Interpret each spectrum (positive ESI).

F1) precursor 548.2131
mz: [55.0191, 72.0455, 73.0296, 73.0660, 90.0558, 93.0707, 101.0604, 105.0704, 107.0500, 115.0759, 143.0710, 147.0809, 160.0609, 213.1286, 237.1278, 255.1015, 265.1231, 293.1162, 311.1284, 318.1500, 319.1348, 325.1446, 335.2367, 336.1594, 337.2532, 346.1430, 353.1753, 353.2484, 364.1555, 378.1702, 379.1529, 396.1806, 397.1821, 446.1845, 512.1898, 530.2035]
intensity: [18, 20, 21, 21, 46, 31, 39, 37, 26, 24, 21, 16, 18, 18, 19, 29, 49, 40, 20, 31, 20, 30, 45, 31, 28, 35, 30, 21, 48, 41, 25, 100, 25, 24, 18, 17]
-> Precursor loses H2O to 530.2035. Low-mass fragments fit 107.0500 C7H7O+, 105.0704 C8H9+, 101.0604 C5H9O2+, 93.0707 C7H9+, 90.0558 C3H8NO2+, 73.0660 C4H9O+, 73.0296 C3H5O2+, 72.0455 C3H6NO+. Observed at 476 s.

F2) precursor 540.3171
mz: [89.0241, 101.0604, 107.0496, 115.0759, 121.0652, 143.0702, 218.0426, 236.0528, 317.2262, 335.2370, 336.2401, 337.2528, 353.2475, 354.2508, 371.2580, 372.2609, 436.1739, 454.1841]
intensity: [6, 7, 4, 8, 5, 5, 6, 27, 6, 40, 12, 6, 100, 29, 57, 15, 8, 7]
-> Likely formula C28H42O9 ([M+NH4]+, ion C28H46NO9+). Some main peaks are unassigned, so the spectrum may be mixed. Observed at 476 s.

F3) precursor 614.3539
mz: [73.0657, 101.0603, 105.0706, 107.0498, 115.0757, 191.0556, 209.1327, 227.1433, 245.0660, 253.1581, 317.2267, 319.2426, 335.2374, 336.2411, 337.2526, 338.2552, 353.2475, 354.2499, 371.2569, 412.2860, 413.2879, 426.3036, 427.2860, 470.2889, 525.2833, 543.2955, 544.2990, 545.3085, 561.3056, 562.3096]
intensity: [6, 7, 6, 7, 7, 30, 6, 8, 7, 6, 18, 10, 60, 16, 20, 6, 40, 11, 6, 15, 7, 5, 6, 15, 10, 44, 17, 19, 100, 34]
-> Ion formula probably C31H52NO11+. Confidence 0.57. Observed at 477 s.
Assigned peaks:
- 73.0657: C4H9O+
- 101.0603: C5H9O2+
- 105.0706: C8H9+
- 107.0498: C7H7O+
- 115.0757: C6H11O2+
- 191.0556: C7H11O6+
- 209.1327: C16H17+
- 227.1433: C16H19O+
- 245.0660: C10H13O7+
- 253.1581: C18H21O+
- 317.2267: C24H29+
- 319.2426: C24H31+
- 335.2374: C24H31O+
- 337.2526: C24H33O+
- 412.2860: C23H40O6+•
- 543.2955: C31H43O8+ (H9NO3 lost)
- 561.3056: C31H45O9+ (2 H2O + NH3 lost)

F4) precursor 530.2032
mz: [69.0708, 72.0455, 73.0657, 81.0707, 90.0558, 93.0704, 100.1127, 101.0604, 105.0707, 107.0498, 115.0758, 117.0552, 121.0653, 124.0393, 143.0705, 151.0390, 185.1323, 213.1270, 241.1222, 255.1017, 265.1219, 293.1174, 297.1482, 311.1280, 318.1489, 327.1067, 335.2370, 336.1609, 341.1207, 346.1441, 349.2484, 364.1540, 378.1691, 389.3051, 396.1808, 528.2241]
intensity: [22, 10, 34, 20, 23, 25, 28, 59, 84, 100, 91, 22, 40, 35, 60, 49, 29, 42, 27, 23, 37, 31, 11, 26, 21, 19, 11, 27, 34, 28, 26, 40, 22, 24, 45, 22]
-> Low-mass fragments fit 117.0552 C5H9O3+, 107.0498 C7H7O+, 105.0707 C8H9+, 101.0604 C5H9O2+, 100.1127 C6H14N+, 93.0704 C7H9+, 90.0558 C3H8NO2+, 81.0707 C6H9+, 73.0657 C4H9O+, 72.0455 C3H6NO+, 69.0708 C5H9+. Tentative formulas, best first: C27H32NO10+ (score 0.26, explains 96%). Observed at 477 s.

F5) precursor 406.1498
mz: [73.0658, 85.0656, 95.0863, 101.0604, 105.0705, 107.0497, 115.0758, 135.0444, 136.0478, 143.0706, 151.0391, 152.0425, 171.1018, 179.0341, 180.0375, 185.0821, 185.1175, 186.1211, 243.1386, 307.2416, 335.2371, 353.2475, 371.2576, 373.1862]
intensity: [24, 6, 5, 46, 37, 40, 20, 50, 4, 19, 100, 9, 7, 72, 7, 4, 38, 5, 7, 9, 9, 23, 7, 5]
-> Likely formula C20H20O8 ([M+NH4]+, ion C20H24NO8+). Confidence 0.72. Observed at 477 s.
Assigned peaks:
- 73.0658: C4H9O+
- 85.0656: C5H9O+
- 95.0863: C7H11+
- 101.0604: C5H9O2+
- 105.0705: C8H9+
- 107.0497: C7H7O+
- 115.0758: C6H11O2+
- 135.0444: C8H7O2+
- 151.0391: C8H7O3+
- 171.1018: C9H15O3+
- 179.0341: C9H7O4+
- 185.0821: C9H13O4+
- 185.1175: C10H17O3+
- 243.1386: C16H19O2+

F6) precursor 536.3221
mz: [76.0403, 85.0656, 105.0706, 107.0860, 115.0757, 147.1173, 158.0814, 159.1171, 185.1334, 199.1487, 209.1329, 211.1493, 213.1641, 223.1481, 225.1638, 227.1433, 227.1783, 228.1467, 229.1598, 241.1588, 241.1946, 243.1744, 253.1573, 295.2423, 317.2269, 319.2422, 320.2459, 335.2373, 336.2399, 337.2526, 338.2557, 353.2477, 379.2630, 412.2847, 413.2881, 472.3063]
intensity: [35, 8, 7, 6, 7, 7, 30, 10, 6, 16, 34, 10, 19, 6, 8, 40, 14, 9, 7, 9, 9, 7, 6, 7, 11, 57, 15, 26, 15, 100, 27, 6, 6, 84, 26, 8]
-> Low-mass fragments fit 159.1171 C12H15+, 147.1173 C11H15+, 107.0860 C8H11+, 105.0706 C8H9+, 85.0656 C5H9O+, 76.0403 C2H6NO2+. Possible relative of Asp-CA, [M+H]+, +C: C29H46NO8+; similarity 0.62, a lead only. Observed at 478 s.

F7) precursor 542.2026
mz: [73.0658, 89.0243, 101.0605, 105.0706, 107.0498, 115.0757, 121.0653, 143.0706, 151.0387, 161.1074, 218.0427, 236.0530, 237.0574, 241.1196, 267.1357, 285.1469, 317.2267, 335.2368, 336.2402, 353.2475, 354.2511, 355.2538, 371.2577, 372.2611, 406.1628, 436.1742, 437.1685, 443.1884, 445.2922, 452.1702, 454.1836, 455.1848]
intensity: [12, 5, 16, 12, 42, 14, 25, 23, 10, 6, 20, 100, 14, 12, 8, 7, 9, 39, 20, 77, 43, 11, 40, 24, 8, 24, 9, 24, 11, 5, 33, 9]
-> Low-mass fragments fit 161.1074 C10H13N2+, 105.0706 C8H9+, 101.0605 C5H9O2+, 89.0243 C3H5O3+, 73.0658 C4H9O+. Observed at 478 s.

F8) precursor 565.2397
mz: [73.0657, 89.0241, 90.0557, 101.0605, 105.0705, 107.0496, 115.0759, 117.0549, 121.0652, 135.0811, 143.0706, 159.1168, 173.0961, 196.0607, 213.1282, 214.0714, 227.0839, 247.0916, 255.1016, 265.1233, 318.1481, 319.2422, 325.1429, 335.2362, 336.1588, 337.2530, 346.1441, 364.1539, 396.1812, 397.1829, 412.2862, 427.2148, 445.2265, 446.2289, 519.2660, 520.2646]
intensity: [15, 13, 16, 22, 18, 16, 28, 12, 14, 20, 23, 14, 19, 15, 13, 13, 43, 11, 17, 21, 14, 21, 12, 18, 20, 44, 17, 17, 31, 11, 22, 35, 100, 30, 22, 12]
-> Low-mass fragments fit 159.1168 C12H15+, 117.0549 C5H9O3+, 105.0705 C8H9+, 101.0605 C5H9O2+, 90.0557 C3H8NO2+, 89.0241 C3H5O3+, 73.0657 C4H9O+. Observed at 478 s.

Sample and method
Organism: Fusarium fujikuroi
Mass spectrometer: Q Exactive
This injection: material: culture extract; medium: high-nitrogen ICI medium (60 mM NH4NO3); treatment: conditioned medium of R. solanacearum ΔrmyA mutant (no ralsolamycin)
Study: Fusarium
Repository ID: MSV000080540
